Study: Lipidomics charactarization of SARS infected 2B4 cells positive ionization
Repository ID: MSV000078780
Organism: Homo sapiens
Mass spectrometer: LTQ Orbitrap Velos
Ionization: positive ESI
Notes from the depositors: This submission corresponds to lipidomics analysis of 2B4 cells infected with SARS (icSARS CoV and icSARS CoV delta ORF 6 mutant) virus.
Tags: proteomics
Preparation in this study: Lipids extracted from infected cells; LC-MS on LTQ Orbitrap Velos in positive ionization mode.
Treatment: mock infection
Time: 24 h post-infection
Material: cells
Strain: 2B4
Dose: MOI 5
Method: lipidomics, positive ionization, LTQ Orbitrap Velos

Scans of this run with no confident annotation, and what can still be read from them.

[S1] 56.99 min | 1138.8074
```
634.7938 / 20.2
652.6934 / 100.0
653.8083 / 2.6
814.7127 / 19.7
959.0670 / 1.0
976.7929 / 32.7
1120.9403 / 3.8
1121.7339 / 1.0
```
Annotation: Ion formula probably C60H116NO18+. This scan alone may not settle the call. (p = 0.70)

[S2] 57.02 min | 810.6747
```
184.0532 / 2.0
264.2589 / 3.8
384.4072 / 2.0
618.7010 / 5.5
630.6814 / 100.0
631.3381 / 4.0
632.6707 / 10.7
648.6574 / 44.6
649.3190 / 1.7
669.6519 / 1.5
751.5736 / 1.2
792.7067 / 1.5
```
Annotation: The ion is C48H92NO8+. This scan alone may not settle the call.

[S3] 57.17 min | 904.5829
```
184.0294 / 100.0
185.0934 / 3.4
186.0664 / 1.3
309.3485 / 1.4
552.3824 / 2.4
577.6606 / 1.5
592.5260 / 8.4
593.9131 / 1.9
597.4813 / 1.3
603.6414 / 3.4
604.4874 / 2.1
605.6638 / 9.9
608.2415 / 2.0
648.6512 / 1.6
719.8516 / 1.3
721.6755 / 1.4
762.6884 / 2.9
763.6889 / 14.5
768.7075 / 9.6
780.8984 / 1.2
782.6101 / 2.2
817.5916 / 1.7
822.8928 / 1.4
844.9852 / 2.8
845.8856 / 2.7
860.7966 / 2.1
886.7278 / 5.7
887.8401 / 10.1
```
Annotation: Ion formula probably C47H87NO13P+. (p = 0.55)

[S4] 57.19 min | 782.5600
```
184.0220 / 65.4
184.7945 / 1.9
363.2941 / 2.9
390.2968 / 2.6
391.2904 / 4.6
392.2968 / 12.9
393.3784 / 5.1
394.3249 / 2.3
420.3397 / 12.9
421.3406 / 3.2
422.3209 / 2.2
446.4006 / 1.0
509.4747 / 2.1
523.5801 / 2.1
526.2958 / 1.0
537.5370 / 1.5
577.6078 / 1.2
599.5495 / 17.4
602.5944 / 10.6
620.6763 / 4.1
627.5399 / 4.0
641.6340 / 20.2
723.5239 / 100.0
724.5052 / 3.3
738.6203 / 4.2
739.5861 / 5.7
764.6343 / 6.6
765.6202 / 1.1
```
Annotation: Ion formula probably C42H82NNaO8P+. This scan alone may not settle the call. (p = 0.87)

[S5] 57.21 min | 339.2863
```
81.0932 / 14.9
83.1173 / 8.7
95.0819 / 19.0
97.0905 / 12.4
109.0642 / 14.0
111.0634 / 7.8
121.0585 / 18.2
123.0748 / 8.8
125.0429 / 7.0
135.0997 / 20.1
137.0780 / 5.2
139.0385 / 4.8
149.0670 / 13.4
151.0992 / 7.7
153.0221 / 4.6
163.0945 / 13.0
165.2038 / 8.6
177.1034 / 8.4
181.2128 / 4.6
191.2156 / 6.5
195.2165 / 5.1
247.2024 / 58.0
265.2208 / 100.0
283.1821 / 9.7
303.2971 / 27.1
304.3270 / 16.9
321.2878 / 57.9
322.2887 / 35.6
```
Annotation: The ion is C21H39O3+. This scan alone may not settle the call. Much of the strong signal is not assigned to this ion.

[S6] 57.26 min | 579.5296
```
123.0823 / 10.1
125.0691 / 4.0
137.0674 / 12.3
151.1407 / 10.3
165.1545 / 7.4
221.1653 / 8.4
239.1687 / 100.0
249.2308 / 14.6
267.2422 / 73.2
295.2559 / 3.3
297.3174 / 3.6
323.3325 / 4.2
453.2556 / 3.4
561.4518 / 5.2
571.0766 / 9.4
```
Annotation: The ion is C37H71O4+. This scan alone may not settle the call.

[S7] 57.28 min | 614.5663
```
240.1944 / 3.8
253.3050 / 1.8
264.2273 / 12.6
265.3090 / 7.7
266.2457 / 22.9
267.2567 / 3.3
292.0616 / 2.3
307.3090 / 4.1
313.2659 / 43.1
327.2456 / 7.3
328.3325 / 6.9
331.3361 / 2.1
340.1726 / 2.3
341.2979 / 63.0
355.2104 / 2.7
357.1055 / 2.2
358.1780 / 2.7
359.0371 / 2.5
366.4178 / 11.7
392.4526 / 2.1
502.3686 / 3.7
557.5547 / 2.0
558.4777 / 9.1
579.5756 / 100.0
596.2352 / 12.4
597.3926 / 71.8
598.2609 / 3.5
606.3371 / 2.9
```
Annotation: Ion formula probably C37H76NO5+.

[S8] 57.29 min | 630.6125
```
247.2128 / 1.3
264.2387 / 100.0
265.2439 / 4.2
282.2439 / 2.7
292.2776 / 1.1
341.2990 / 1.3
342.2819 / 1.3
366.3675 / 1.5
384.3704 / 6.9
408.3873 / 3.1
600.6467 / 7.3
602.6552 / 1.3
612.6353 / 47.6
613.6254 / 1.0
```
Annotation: Ion formula probably C42H80NO2+. This scan alone may not settle the call. Much of the strong signal is not assigned to this ion.

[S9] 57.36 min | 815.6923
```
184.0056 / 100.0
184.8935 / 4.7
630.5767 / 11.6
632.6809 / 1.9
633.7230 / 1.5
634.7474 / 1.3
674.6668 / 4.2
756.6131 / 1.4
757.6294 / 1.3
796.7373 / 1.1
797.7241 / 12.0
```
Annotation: Ion formula probably C47H96N2O6P+. This scan alone may not settle the call.

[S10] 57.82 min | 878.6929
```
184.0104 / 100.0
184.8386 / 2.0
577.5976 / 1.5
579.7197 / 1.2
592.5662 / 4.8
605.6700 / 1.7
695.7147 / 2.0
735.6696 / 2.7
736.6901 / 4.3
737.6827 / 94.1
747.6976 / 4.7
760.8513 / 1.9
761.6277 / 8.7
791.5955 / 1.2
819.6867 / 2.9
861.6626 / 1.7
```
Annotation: Ion formula probably C52H97NO7P+. This scan alone may not settle the call.

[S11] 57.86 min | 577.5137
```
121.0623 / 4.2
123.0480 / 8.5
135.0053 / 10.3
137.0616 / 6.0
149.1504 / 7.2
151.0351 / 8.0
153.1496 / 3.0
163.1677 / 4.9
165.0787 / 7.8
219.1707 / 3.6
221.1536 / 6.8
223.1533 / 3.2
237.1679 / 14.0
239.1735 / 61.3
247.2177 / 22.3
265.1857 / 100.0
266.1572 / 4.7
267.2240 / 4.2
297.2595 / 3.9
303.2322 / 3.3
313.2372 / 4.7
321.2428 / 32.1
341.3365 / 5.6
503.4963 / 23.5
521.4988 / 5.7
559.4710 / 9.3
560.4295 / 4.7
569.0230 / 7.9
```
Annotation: The ion is C37H69O4+. This scan alone may not settle the call.

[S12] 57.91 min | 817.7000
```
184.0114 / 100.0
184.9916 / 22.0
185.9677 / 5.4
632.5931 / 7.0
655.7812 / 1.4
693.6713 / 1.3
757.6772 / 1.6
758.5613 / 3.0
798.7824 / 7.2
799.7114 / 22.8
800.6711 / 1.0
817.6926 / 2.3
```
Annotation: Ion formula probably C47H96N2O6P+. What was isolated is the M+2 isotope of that ion. (p = 0.54)

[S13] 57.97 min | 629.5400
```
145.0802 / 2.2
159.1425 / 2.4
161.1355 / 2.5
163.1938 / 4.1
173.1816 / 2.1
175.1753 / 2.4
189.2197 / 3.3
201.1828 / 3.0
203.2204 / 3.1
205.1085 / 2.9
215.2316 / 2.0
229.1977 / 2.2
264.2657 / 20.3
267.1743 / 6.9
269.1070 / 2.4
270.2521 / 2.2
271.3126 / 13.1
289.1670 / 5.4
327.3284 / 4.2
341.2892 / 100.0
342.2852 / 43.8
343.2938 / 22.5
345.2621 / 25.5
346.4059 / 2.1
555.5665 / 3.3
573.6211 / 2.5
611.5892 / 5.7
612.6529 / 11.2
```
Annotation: Tentative formulas, best first: C36H73N2O6+ (score 0.49, explains 58%). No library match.

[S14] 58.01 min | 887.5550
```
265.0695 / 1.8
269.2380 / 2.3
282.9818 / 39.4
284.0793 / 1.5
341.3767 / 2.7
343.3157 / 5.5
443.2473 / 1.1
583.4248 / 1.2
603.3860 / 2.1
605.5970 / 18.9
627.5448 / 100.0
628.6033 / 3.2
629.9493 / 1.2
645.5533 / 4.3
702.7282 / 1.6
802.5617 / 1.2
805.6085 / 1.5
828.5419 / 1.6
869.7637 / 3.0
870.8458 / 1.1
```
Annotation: Tentatively the lipid PI 38:4 (C47H83O13P, [M+H]+). This scan alone may not settle the call. (p = 0.69)

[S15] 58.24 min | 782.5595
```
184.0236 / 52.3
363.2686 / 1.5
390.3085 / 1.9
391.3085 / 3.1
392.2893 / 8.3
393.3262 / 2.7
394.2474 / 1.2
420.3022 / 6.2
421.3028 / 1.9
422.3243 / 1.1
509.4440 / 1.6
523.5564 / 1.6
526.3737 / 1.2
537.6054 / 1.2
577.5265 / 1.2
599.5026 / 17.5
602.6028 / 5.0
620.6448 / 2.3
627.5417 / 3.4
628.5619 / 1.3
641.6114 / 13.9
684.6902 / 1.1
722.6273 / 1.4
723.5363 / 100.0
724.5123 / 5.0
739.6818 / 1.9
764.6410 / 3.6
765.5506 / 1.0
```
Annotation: The ion is C42H82NNaO8P+. This scan alone may not settle the call.

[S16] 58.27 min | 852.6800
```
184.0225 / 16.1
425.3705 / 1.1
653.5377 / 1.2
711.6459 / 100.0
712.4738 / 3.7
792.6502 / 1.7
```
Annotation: Ion formula probably C50H95NO7P+. This scan alone may not settle the call.

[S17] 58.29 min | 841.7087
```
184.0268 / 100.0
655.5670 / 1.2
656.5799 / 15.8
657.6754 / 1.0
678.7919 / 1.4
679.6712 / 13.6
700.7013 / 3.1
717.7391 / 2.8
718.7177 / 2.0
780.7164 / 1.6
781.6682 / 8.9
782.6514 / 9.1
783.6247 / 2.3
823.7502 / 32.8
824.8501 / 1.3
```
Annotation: Tentatively the lipid SM 44:2;O2 (C49H97N2O6P, [M+H]+). This scan alone may not settle the call. (p = 0.67)

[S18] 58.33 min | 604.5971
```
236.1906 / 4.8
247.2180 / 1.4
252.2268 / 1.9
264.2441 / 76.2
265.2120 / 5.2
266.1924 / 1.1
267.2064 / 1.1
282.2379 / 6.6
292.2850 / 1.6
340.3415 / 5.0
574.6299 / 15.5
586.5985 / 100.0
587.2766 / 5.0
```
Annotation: The ion is C40H78NO2+. This scan alone may not settle the call. Much of the strong signal is not assigned to this ion.

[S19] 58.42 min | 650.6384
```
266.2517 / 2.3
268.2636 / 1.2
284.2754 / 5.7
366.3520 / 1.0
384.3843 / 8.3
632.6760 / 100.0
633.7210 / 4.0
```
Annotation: Ion formula probably C42H84NO3+. This scan alone may not settle the call. Much of the strong signal is not assigned to this ion.
